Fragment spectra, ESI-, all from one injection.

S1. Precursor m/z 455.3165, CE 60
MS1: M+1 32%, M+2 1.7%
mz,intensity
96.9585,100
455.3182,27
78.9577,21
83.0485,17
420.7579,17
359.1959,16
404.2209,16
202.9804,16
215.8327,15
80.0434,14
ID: Tentative composition C29H43O4-. This scan alone may not settle the call. Much of the strong signal is not assigned to this ion. Retention 7.6 min.

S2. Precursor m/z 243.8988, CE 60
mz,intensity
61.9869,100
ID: Reads as inorganic or metal-containing ion. This scan alone may not settle the call. Retention 7.7 min.

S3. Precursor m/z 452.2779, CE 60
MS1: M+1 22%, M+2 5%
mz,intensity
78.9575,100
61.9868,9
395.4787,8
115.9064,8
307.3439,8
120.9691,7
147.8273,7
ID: Tentative composition C21H43NO7P-. Much of the strong signal is not assigned to this ion. Retention 7.8 min.

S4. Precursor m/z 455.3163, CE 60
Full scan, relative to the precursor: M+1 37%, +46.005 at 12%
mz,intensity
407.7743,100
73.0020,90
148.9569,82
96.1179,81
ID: Tentative composition C29H43O4-. This scan alone may not settle the call. Much of the strong signal is not assigned to this ion. Retention 7.8 min.

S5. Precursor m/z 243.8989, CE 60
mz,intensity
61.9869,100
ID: Reads as inorganic or metal-containing ion. This scan alone may not settle the call. Retention 7.9 min.

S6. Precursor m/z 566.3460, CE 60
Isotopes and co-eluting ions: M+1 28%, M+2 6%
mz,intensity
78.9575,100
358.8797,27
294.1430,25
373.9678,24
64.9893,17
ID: Tentative composition C27H53NO9P-. Much of the strong signal is not assigned to this ion. Retention 7.9 min.

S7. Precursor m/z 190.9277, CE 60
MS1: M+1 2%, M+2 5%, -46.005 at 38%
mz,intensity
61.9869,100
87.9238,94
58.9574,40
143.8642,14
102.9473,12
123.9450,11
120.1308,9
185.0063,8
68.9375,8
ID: Reads as inorganic or metal-containing ion. Retention 8.0 min.

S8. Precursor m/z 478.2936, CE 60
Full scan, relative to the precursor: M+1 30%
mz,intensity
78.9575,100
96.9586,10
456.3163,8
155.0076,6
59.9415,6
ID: Tentative composition C23H45NO7P-. Much of the strong signal is not assigned to this ion. Retention 8.0 min.

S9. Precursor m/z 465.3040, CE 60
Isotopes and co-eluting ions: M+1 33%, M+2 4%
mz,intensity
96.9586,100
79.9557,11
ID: The ion is C27H45O4S-. Retention 8.1 min.

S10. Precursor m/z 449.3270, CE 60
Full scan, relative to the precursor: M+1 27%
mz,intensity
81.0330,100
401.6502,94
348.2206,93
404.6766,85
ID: Tentative composition C27H45O5-. This scan alone may not settle the call. Much of the strong signal is not assigned to this ion. Retention 8.1 min.

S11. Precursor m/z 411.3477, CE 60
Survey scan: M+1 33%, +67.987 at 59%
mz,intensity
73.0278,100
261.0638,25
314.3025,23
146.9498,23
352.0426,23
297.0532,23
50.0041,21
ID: Tentative composition C25H47O4-. Much of the strong signal is not assigned to this ion. Retention 8.1 min.

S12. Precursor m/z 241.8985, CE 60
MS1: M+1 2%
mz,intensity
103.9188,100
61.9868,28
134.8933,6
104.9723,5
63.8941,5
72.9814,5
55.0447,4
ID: Reads as inorganic or metal-containing ion. This scan alone may not settle the call. Retention 8.2 min.

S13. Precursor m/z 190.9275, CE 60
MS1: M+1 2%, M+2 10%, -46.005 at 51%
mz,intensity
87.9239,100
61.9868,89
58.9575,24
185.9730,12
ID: Reads as inorganic or metal-containing ion. Retention 8.2 min.

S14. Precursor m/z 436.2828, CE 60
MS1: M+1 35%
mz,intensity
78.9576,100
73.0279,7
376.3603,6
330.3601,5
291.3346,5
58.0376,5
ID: Tentative composition C21H43NO6P-. This scan alone may not settle the call. Retention 8.3 min.

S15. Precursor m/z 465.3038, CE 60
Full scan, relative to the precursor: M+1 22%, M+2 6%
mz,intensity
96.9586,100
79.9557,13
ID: The ion is C27H45O4S-. Retention 8.3 min.

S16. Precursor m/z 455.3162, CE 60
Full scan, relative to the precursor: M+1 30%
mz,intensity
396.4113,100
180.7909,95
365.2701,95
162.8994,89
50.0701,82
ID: Tentative composition C29H43O4-. This scan alone may not settle the call. Much of the strong signal is not assigned to this ion. Retention 8.3 min.

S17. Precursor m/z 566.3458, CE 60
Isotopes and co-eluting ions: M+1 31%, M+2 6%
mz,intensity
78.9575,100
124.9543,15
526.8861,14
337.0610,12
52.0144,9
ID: Tentative composition C27H53NO9P-. Much of the strong signal is not assigned to this ion. Retention 8.4 min.

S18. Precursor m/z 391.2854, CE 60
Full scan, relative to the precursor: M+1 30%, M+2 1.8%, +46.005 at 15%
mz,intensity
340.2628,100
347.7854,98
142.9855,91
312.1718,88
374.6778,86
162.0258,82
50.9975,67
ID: Tentative composition C24H39O4-. Much of the strong signal is not assigned to this ion. Retention 8.4 min.

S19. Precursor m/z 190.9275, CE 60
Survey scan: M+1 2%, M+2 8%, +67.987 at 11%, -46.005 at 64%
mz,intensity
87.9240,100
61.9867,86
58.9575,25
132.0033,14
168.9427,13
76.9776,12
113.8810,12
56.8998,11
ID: Reads as inorganic or metal-containing ion. Retention 8.4 min.

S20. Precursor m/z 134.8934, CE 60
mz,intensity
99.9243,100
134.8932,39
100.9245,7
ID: Reads as inorganic or metal-containing ion. This scan alone may not settle the call. Retention 8.5 min.

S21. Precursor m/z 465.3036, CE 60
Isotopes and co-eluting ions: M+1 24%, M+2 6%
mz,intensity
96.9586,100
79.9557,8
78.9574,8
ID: The ion is C27H45O4S-. Much of the strong signal is not assigned to this ion. Retention 8.5 min.

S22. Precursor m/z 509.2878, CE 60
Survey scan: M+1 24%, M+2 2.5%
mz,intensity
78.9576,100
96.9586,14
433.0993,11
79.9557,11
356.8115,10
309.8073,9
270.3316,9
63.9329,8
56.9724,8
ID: Tentative composition C24H46O9P-. This scan alone may not settle the call. Retention 8.5 min.

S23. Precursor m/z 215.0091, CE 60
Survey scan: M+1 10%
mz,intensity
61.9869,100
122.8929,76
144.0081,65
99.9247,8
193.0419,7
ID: Reads as inorganic or metal-containing ion. Retention 8.7 min.

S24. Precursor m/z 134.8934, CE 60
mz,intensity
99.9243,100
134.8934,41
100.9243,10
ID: Reads as inorganic or metal-containing ion. This scan alone may not settle the call. Retention 8.7 min.

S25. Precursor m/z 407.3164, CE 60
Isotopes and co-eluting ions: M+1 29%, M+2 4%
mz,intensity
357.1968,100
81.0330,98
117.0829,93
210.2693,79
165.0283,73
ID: Tentative composition C25H43O4-. This scan alone may not settle the call. Much of the strong signal is not assigned to this ion. Retention 8.8 min.

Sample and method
Organism: Rattus norvegicus
Mass spectrometer: Thermo Q Exactive Orbitrap
Treatment: Rhododendron molle extract
Health: CCl4-induced liver fibrosis
Time: 2 weeks
Material: feces
Dose: 0.315 g/kg body weight
Sample: concentration: 0.315g/kg (body weight)
Title: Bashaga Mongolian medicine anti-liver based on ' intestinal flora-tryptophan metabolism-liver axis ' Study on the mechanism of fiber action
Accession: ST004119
